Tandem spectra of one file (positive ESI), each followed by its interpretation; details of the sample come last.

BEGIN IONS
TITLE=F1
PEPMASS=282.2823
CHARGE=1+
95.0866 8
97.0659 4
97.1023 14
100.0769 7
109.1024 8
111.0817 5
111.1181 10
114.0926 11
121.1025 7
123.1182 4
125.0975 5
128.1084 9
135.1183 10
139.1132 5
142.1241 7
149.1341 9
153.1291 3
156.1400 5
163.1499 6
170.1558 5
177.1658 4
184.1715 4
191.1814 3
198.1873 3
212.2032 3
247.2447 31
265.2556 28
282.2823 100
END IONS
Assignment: Likely the lipid FA 18:1 amide (C18H35NO, [M+H]+). Confidence 0.75. RT = 2804 s.
Peak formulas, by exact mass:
  282.2823 C18H36NO+ precursor
  265.2556 C18H33O+ loss of NH3
  247.2447 C18H31+ loss of H2O + NH3
  212.2032 C13H26NO+ loss of C5H10
  198.1873 C12H24NO+ loss of C6H12
  184.1715 C11H22NO+ loss of C7H14
  170.1558 C10H20NO+ loss of C8H16
  156.1400 C9H18NO+ loss of C9H18
  153.1291 C10H17O+ loss of C8H19N
  149.1341 C11H17+ loss of C7H19NO
  142.1241 C8H16NO+ loss of C10H20
  139.1132 C9H15O+ loss of C9H21N
  135.1183 C10H15+ loss of C8H21NO
  128.1084 C7H14NO+ loss of C11H22
  125.0975 C8H13O+ loss of C10H23N
  123.1182 C9H15+ loss of C9H21NO
  121.1025 C9H13+ loss of C9H23NO
  114.0926 C6H12NO+ loss of C12H24
  111.1181 C8H15+ loss of C10H21NO
  111.0817 C7H11O+ loss of C11H25N
  109.1024 C8H13+ loss of C10H23NO
  100.0769 C5H10NO+ loss of C13H26
  97.1023 C7H13+ loss of C11H23NO
  97.0659 C6H9O+ loss of C12H27N
  95.0866 C7H11+ loss of C11H25NO

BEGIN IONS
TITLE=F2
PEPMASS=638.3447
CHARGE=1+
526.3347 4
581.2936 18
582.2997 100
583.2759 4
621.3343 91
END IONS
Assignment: Best ion formula, uncertain: C33H54NO7P2+. This ion alone may not settle the call. Some main peaks are unassigned, so the spectrum may be mixed. RT = 2805 s

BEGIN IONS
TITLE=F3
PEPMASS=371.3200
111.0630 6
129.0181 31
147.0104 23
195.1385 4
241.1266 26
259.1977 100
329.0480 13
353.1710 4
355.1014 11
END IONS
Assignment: Ion formula C22H43O4+; adduct and structure open. This scan alone may not settle the call. Some main peaks are unassigned, so the spectrum may be mixed. RT = 2818 s

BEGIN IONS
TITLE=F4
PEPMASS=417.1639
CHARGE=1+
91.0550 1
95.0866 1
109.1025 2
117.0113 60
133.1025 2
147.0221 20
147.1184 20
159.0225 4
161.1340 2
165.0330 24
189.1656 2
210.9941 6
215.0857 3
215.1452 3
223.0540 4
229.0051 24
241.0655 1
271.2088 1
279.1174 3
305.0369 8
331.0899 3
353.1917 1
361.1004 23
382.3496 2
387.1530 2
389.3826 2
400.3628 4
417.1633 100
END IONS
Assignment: Tentatively CC(C)(C)c1ccc(OP2OCC3(COP(O)OC3)CO2)c(C(C)(C)C)c1 or a related isomer (C19H30O6P2, [M+H]+). Confidence 0.52. RT = 2819 s.
Peak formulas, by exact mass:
  417.1633 C19H31O6P2+ precursor
  361.1004 C15H23O6P2+ loss of C4H8
  331.0899 C14H21O5P2+ loss of C5H10O
  305.0369 C11H15O6P2+ loss of C8H16
  215.1452 C15H19O+
  210.9941 C5H9O5P2+
  189.1656 C14H21+
  159.0225 C6H8O3P+
  147.1184 C11H15+
  147.0221 C5H8O3P+
Structure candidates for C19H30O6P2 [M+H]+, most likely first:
  CC(C)(C)c1ccc(OP2OCC3(COP(O)OC3)CO2)c(C(C)(C)C)c1: 0.34
  CC(C)(C)c1cccc(C(C)(C)C)c1OP1OCC2(COP(O)OC2)CO1 (in silico): 0.03
  other: 0.63

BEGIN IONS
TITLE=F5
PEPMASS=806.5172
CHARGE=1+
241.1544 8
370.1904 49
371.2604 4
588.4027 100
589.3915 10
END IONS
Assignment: Likely formula C48H69N3O6 ([M+Na]+, ion C48H69N3NaO6+). Likely class: Benzene and substituted derivatives. This scan alone may not settle the call. Confidence 0.75. RT = 2823 s.
Structure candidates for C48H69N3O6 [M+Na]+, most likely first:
  Irganox 3114, CC(C)(C)c1cc(Cn2c(=O)n(Cc3cc(C(C)(C)C)c(O)c(C(C)(C)C)c3)c(=O)n(Cc3cc(C(C)(C)C)c(O)c(C(C)(C)C)c3)c2=O)cc(C(C)(C)C)c1O: 0.30
  other: 0.70

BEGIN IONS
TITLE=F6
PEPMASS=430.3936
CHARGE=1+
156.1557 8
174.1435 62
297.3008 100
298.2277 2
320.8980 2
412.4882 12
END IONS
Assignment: Ion formula C25H52NO4+; adduct and structure open. This scan alone may not settle the call. RT = 2831 s

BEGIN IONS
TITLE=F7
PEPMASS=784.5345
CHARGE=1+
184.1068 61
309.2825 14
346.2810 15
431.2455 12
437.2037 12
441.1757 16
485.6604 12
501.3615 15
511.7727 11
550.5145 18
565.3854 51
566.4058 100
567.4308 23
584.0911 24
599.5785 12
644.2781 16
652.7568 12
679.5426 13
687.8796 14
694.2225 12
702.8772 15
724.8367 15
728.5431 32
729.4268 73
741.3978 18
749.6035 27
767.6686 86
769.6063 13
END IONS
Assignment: Best ion formula, uncertain: C48H70N3O6+. This ion alone may not settle the call. RT = 2836 s

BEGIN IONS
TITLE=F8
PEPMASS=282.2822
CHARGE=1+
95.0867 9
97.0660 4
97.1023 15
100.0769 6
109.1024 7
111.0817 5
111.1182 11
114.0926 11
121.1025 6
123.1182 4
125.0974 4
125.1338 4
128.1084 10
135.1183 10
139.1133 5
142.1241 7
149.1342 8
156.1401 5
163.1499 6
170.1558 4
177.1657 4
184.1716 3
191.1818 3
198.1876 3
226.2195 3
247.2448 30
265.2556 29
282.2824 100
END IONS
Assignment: Likely the lipid FA 18:1 amide (C18H35NO, [M+H]+). Confidence 0.75. RT = 2868 s.
Peak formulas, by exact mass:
  282.2824 C18H36NO+ precursor
  265.2556 C18H33O+ loss of NH3
  247.2448 C18H31+ loss of H2O + NH3
  226.2195 C14H28NO+ loss of C4H8
  198.1876 C12H24NO+ loss of C6H12
  184.1716 C11H22NO+ loss of C7H14
  170.1558 C10H20NO+ loss of C8H16
  156.1401 C9H18NO+ loss of C9H18
  149.1342 C11H17+ loss of C7H19NO
  142.1241 C8H16NO+ loss of C10H20
  139.1133 C9H15O+ loss of C9H21N
  135.1183 C10H15+ loss of C8H21NO
  128.1084 C7H14NO+ loss of C11H22
  125.1338 C9H17+ loss of C9H19NO
  125.0974 C8H13O+ loss of C10H23N
  123.1182 C9H15+ loss of C9H21NO
  121.1025 C9H13+ loss of C9H23NO
  114.0926 C6H12NO+ loss of C12H24
  111.1182 C8H15+ loss of C10H21NO
  111.0817 C7H11O+ loss of C11H25N
  109.1024 C8H13+ loss of C10H23NO
  100.0769 C5H10NO+ loss of C13H26
  97.1023 C7H13+ loss of C11H23NO
  97.0660 C6H9O+ loss of C12H27N
  95.0867 C7H11+ loss of C11H25NO

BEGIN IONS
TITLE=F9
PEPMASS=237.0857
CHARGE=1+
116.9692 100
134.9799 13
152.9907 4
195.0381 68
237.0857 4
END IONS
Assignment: Reads as calcium adduct ion (CaC8H21O3S+). This scan alone may not settle the call. Confidence 0.86. RT = 2875 s

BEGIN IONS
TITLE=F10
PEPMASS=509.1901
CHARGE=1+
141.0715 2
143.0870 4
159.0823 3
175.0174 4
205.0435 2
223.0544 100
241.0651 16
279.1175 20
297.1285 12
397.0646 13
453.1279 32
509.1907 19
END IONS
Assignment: Reads as metal adduct ion. Confidence 0.66. RT = 2876 s

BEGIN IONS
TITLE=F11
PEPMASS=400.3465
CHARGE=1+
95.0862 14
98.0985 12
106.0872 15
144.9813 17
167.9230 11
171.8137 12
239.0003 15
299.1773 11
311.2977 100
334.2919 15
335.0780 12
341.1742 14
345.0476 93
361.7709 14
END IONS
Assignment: Best ion formula, uncertain: C23H46NO4+. This scan alone may not settle the call. RT = 2882 s

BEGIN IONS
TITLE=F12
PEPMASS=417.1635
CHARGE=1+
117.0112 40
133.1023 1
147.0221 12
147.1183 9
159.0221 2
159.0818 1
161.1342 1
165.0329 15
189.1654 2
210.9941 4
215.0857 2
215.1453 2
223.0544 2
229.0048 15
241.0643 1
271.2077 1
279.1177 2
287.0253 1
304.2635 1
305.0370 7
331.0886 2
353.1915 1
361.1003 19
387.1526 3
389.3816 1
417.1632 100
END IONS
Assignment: Tentatively CC(C)(C)c1ccc(OP2OCC3(COP(O)OC3)CO2)c(C(C)(C)C)c1 or a related isomer (C19H30O6P2, [M+H]+). Confidence 0.52. RT = 2883 s.
Peak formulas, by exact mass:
  417.1632 C19H31O6P2+ precursor
  387.1526 C18H29O5P2+ loss of CH2O
  361.1003 C15H23O6P2+ loss of C4H8
  331.0886 C14H21O5P2+ loss of C5H10O
  305.0370 C11H15O6P2+ loss of C8H16
  215.1453 C15H19O+
  159.0221 C6H8O3P+
  147.1183 C11H15+
  147.0221 C5H8O3P+
Structure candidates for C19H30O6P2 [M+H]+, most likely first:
  CC(C)(C)c1ccc(OP2OCC3(COP(O)OC3)CO2)c(C(C)(C)C)c1: 0.35
  CC(C)(C)c1cccc(C(C)(C)C)c1OP1OCC2(COP(O)OC2)CO1 (in silico): 0.03
  other: 0.62

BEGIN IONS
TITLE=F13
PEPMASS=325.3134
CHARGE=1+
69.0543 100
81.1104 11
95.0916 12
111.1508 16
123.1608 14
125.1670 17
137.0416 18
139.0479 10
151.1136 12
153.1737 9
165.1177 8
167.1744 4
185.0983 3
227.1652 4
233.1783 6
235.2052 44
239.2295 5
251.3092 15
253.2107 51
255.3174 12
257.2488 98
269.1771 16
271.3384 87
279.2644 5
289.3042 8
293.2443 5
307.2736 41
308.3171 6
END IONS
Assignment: Ion formula C21H41O2+; adduct and structure open. This scan alone may not settle the call. Some main peaks are unassigned, so the spectrum may be mixed. RT = 2901 s

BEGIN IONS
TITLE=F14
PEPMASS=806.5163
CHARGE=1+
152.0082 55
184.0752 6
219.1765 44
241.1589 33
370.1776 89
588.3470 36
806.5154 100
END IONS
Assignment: Tentatively CC(C)Cc1cc(Cn2c(=O)n(Cc3cc(CC(C)C)c(O)c(C(C)(C)C)c3)c(=O)n(Cc3cc(CC(C)C)c(O)c(C(C)(C)C)c3)c2=O)cc(C(C)(C)C)c1O or a related isomer (C48H69N3O6, [M+Na]+). Likely class: Benzene and substituted derivatives. Confidence 0.51. RT = 2903 s.
Peak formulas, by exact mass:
  806.5154 C48H69N3NaO6+ precursor
  152.0082 C3H3N3NaO3+
Structure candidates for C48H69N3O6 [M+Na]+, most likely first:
  Irganox 3114, CC(C)(C)c1cc(Cn2c(=O)n(Cc3cc(C(C)(C)C)c(O)c(C(C)(C)C)c3)c(=O)n(Cc3cc(C(C)(C)C)c(O)c(C(C)(C)C)c3)c2=O)cc(C(C)(C)C)c1O: 0.30
  CC(C)Cc1cc(Cn2c(=O)n(Cc3cc(CC(C)C)c(O)c(C(C)(C)C)c3)c(=O)n(Cc3cc(CC(C)C)c(O)c(C(C)(C)C)c3)c2=O)cc(C(C)(C)C)c1O: 0.03
  other: 0.67

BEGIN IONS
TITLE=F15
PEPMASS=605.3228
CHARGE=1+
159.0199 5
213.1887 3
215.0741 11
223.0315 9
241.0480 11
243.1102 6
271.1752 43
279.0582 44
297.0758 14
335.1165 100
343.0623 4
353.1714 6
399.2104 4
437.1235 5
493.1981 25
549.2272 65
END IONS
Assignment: Ion formula C33H51O6P2+; adduct and structure open. This scan alone may not settle the call. RT = 2907 s

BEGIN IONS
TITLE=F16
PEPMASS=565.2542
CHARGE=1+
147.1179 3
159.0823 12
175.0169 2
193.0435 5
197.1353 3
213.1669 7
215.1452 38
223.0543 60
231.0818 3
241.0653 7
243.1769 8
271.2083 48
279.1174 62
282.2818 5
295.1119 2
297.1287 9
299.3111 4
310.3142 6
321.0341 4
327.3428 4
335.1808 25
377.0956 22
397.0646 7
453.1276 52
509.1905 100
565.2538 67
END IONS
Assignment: Best ion formula, uncertain: C29H43O7P2+. Confidence 0.58. RT = 2932 s.
Peak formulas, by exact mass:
  565.2538 C29H43O7P2+ precursor
  509.1905 C25H35O7P2+ loss of C4H8
  453.1276 C21H27O7P2+ loss of C8H16
  397.0646 C17H19O7P2+ loss of C12H24
  377.0956 C15H23O7P2+ loss of C14H20
  271.2083 C19H27O+
  243.1769 C17H23O+
  215.1452 C15H19O+
  213.1669 C16H21+
  159.0823 C11H11O+

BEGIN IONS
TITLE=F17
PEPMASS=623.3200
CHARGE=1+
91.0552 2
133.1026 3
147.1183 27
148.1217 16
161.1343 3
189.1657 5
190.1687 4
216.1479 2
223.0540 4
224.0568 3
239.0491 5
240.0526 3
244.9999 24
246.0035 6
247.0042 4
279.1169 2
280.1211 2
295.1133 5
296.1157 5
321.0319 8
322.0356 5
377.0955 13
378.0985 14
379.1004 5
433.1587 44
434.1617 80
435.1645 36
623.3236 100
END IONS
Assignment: Best ion formula, uncertain: C33H51O7P2+. The selected precursor is its M+2 isotope peak. Confidence 0.59. RT = 2932 s

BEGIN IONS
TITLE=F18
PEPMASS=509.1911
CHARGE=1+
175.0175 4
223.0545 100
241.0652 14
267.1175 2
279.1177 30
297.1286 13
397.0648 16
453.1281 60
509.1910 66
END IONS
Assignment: Reads as metal adduct ion. Confidence 0.66. RT = 2936 s

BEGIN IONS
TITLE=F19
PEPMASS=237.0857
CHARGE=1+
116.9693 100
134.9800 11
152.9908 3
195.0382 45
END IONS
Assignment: Reads as calcium adduct ion (CaC8H21O3S+). This scan alone may not settle the call. Confidence 0.68. RT = 2938 s

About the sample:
Organism or sample type: Mus musculus
MS platform: LTQ Orbitrap Velos
Preparation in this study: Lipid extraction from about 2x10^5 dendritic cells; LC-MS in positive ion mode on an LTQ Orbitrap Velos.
Run details: method: lipidomics, positive mode, LTQ Orbitrap Velos; material: dendritic cells; time: 0 h; treatment: untreated
Title: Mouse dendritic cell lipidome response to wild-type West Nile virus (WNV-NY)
Keywords: omics, proteomics, West Nile virus
